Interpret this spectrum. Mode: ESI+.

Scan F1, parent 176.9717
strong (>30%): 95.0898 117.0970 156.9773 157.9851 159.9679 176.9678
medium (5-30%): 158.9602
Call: [M+H]+ of CH6O6P2; best candidate, uncertain: Medronic acid, O=P(O)(O)CP(=O)(O)O. Retention time: 47 s.

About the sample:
Sample origin: Homo sapiens
MS platform: maXis
Preparation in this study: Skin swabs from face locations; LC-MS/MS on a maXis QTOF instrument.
Run details: treatment: no cleanser (washout, water only); material: facial skin swab; time: end of washout, week 4
Title: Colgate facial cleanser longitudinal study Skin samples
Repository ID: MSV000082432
